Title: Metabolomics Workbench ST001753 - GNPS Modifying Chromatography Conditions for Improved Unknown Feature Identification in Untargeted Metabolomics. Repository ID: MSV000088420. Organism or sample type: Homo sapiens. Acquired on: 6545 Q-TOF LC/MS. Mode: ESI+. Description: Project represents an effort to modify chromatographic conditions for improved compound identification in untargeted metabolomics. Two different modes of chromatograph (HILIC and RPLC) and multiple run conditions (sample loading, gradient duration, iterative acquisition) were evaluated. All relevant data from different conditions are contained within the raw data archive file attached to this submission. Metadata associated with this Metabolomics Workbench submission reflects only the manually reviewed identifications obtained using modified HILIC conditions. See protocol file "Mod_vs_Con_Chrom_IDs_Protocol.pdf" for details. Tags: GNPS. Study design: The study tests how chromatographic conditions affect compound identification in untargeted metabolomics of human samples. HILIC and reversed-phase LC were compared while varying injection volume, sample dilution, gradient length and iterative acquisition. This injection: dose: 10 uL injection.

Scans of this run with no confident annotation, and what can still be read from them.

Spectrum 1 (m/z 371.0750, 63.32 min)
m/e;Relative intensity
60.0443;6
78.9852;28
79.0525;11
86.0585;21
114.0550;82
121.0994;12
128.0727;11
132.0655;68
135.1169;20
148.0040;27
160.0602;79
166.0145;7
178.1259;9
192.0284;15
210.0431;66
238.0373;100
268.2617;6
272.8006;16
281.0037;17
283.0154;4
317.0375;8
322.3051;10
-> Ion formula probably C11H19N2O10S+. Confidence 0.66.
Structure candidates for C11H18N2O10S [M+H]+, most likely first: O=C(O)CN(CCN(CC(=O)O)CC(=O)CS(=O)(=O)O)CC(=O)O (in silico) 17%; something else 83%
Peak formulas, by exact mass: 238.0373 C7H12NO6S+; 210.0431 C6H12NO5S+; 192.0284 C9H6NO4+; 160.0602 C6H10NO4+; 135.1169 C10H15+; 132.0655 C5H10NO3+; 114.0550 C5H8NO2+; 78.9852 CH3O2S+; 60.0443 C2H6NO+

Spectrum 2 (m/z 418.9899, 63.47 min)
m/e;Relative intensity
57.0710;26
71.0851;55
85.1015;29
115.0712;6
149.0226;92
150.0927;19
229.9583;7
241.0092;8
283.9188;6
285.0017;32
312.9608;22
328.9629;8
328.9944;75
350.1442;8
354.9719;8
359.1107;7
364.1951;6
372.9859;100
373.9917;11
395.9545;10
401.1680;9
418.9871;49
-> Precursor loses CH2O2 to 372.9859. Small ions: 85.1015 C6H13+, 71.0851 C5H11+. Formula candidates: C14H16BrN2O6S+ (score 0.21, explains 71%). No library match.

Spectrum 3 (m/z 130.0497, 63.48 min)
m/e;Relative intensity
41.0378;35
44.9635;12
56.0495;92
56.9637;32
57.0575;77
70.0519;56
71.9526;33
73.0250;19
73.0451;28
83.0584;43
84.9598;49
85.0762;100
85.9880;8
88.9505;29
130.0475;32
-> Ion formula probably C5H8NO3+. Much of the strong signal is not assigned to this ion.

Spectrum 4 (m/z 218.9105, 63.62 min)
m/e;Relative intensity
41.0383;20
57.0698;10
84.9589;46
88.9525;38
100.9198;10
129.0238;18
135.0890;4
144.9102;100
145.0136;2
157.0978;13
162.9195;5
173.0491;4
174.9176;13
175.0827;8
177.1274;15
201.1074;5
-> Reads as inorganic or metal-containing ion. Confidence 0.80.

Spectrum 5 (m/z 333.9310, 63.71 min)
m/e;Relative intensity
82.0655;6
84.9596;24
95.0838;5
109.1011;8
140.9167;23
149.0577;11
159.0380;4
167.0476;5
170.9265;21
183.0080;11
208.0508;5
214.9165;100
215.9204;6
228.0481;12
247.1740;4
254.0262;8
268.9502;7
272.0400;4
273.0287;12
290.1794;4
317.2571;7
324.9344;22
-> Small ions: 109.1011 C8H13+, 82.0655 C5H8N+. No confident formula. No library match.

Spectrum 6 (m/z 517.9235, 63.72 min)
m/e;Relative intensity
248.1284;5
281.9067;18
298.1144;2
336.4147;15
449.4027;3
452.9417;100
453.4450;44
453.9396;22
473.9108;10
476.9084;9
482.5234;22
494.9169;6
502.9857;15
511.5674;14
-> Reads as inorganic or metal-containing ion. Confidence 0.65.

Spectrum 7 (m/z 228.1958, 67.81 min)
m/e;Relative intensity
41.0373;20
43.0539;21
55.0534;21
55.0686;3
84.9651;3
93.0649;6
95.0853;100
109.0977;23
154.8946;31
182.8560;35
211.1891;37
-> Composition C13H26NO2+; not identified further.

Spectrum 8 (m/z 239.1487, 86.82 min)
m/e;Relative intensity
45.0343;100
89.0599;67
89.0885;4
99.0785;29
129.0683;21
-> [M+H]+ of C10H22O6; best candidate, uncertain: pentaethylene glycol, OCCOCCOCCOCCOCCO. This scan alone may not settle the call. Confidence 0.61.
Structure candidates for C10H22O6 [M+H]+, most likely first: pentaethylene glycol, OCCOCCOCCOCCOCCO 61%; something else 39%
Peak formulas, by exact mass: 89.0599 C4H9O2+; 45.0343 C2H5O+

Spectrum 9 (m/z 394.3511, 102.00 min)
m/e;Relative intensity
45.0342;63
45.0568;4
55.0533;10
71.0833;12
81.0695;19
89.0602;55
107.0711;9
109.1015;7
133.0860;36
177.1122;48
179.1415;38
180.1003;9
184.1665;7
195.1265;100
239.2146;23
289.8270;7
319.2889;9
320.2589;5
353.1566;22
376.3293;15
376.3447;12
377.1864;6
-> Ion C21H48NO5+, likely [M+NH4]+ of C21H44O5; structure open. Confidence 0.73.
Structure candidates for C21H44O5 [M+NH4]+, most likely first: 2-[2-[2-(2-tridecoxyethoxy)ethoxy]ethoxy]ethanol, CCCCCCCCCCCCCOCCOCCOCCOCCO 38%; something else 62%
Peak formulas, by exact mass: 109.1015 C8H13+; 107.0711 C4H11O3+; 81.0695 C6H9+; 55.0533 C4H7+; 45.0342 C2H5O+

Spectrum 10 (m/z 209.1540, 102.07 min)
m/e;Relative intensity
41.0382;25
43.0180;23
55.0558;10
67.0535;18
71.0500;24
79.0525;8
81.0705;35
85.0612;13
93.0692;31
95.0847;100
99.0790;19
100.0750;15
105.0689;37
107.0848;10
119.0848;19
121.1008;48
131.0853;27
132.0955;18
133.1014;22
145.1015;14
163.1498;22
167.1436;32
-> Ion formula probably C13H21O2+. Confidence 0.90.
Peak formulas, by exact mass: 167.1436 C11H19O+; 145.1015 C11H13+; 133.1014 C10H13+; 131.0853 C10H11+; 121.1008 C9H13+; 119.0848 C9H11+; 107.0848 C8H11+; 105.0689 C8H9+; 95.0847 C7H11+; 93.0692 C7H9+; 81.0705 C6H9+; 71.0500 C4H7O+; 67.0535 C5H7+; 43.0180 C2H3O+; 41.0382 C3H5+

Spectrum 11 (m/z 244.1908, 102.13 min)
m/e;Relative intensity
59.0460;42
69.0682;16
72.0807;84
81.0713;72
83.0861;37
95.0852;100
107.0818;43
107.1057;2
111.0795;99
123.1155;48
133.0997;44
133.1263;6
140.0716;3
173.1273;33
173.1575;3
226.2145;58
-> Composition C13H26NO3+; not identified further.

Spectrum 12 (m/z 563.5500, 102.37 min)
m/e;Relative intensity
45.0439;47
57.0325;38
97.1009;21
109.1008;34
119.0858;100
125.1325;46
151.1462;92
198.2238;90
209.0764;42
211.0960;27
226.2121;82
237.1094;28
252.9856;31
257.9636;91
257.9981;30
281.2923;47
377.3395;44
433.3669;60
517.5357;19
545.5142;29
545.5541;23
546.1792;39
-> Ion formula probably C36H71N2O2+. Much of the strong signal is not assigned to this ion.

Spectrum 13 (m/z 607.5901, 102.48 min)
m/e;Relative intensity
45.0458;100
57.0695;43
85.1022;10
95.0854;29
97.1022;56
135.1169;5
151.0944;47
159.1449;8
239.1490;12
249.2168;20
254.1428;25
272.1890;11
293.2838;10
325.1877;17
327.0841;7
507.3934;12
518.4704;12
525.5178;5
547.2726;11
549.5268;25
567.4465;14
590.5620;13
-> Precursor loses NH3 to 590.5620. Small ions: 135.1169 C10H15+, 95.0854 C7H11+, 57.0695 C4H9+. No confident formula. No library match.

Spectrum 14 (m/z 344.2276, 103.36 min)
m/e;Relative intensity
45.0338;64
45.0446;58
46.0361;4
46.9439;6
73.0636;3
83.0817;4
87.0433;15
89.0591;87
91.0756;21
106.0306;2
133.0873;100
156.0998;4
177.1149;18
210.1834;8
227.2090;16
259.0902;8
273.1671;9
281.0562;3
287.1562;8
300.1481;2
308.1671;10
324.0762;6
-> Small ions: 91.0756 C4H11O2+, 89.0591 C4H9O2+, 87.0433 C4H7O2+, 45.0338 C2H5O+. Commonly read as 89.0591 (polyethylene glycol unit), though other structures fit. No confident formula. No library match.

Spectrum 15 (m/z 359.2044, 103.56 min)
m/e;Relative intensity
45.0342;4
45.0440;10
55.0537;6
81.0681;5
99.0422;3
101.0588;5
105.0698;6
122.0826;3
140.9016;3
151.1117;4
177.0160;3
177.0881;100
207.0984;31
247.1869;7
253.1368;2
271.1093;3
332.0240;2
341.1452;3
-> Small ions: 105.0698 C8H9+, 55.0537 C4H7+. No confident formula. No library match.

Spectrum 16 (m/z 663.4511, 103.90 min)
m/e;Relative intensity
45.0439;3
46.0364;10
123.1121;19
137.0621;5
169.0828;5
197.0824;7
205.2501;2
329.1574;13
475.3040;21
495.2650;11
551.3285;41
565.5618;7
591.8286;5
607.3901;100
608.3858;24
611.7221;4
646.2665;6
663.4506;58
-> [M+H]+ of C42H63O4P; a weak lead is Tris(2,4-di-tert-butylphenyl)phosphate, CC(C)(C)c1ccc(OP(=O)(Oc2ccc(C(C)(C)C)cc2C(C)(C)C)Oc2ccc(C(C)(C)C)cc2C(C)(C)C)c(C(C)(C)C)c1 or something close to it. This scan alone may not settle the call. Confidence 0.61.
Structure candidates for C42H63O4P [M+H]+, most likely first: Tris(2,4-di-tert-butylphenyl)phosphate, CC(C)(C)c1ccc(OP(=O)(Oc2ccc(C(C)(C)C)cc2C(C)(C)C)Oc2ccc(C(C)(C)C)cc2C(C)(C)C)c(C(C)(C)C)c1 33%; tris(3,5-ditert-butylphenyl) phosphate, CC(C)(C)c1cc(OP(=O)(Oc2cc(C(C)(C)C)cc(C(C)(C)C)c2)Oc2cc(C(C)(C)C)cc(C(C)(C)C)c2)cc(C(C)(C)C)c1 8%; tris(3,4-ditert-butylphenyl) phosphate, CC(C)(C)c1ccc(OP(=O)(Oc2ccc(C(C)(C)C)c(C(C)(C)C)c2)Oc2ccc(C(C)(C)C)c(C(C)(C)C)c2)cc1C(C)(C)C 5%; tris(2,5-ditert-butylphenyl) phosphate, CC(C)(C)c1ccc(C(C)(C)C)c(OP(=O)(Oc2cc(C(C)(C)C)ccc2C(C)(C)C)Oc2cc(C(C)(C)C)ccc2C(C)(C)C)c1 4%; tris(2,3-ditert-butylphenyl) phosphate, CC(C)(C)c1cccc(OP(=O)(Oc2cccc(C(C)(C)C)c2C(C)(C)C)Oc2cccc(C(C)(C)C)c2C(C)(C)C)c1C(C)(C)C 4%; something else 46%
Peak formulas, by exact mass: 663.4506 C42H64O4P+ precursor; 607.3901 C38H56O4P+; 551.3285 C34H48O4P+; 495.2650 C30H40O4P+

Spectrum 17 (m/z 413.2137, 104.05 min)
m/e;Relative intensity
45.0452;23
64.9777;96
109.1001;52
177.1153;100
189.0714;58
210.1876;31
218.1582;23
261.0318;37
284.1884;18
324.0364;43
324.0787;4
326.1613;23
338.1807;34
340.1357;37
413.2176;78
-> Precursor loses C2H5NO2 to 338.1807. Small ions: 109.1001 C8H13+. No confident formula. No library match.

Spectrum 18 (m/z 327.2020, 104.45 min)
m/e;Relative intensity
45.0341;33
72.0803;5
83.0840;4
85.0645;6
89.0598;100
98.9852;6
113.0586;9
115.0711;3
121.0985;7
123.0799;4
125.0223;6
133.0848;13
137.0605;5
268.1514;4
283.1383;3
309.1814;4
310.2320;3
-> [M+H]+ of C14H30O8; probably heptaethylene glycol, OCCOCCOCCOCCOCCOCCOCCO or a near isomer. Likely class: Organooxygen compounds. Confidence 0.80.
Structure candidates for C14H30O8 [M+H]+, most likely first: heptaethylene glycol, OCCOCCOCCOCCOCCOCCOCCO 44%; something else 56%
Peak formulas, by exact mass: 137.0605 C8H9O2+; 133.0848 C6H13O3+; 125.0223 C6H5O3+; 113.0586 C6H9O2+; 89.0598 C4H9O2+; 85.0645 C5H9O+; 45.0341 C2H5O+

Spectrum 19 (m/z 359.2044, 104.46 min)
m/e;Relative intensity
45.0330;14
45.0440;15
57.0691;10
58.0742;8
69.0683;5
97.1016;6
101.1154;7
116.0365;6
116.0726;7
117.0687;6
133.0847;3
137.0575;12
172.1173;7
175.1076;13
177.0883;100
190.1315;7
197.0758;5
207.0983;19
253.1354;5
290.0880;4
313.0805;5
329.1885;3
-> Small ions: 97.1016 C7H13+, 57.0691 C4H9+, 45.0330 C2H5O+. No confident formula. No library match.

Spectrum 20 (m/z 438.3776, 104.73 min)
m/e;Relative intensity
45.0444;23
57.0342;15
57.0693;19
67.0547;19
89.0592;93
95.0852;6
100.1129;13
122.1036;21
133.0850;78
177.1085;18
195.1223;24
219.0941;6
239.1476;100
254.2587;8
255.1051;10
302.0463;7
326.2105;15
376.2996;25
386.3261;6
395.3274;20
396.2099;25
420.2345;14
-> Ion formula probably C23H52NO6+. Confidence 0.58.
Structure candidates for C23H48O6 [M+NH4]+, most likely first: 2-[2-[2-[2-(2-tridecoxyethoxy)ethoxy]ethoxy]ethoxy]ethanol, CCCCCCCCCCCCCOCCOCCOCCOCCOCCO 10%; something else 90%
Peak formulas, by exact mass: 386.3261 C22H44NO4+; 239.1476 C10H23O6+; 195.1223 C8H19O5+; 95.0852 C7H11+; 67.0547 C5H7+; 57.0693 C4H9+; 57.0342 C3H5O+

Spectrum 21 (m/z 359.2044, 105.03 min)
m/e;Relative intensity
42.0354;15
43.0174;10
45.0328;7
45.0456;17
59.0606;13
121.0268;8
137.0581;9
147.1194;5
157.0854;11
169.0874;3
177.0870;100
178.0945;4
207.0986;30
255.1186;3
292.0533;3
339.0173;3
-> Small ions: 59.0606 C2H7N2+, 45.0328 C2H5O+, 43.0174 C2H3O+. No confident formula. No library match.

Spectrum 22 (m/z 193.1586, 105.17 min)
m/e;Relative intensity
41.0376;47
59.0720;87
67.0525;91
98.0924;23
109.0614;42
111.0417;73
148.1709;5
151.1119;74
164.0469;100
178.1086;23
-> Ion formula probably C13H21O+. This scan alone may not settle the call. Much of the strong signal is not assigned to this ion.
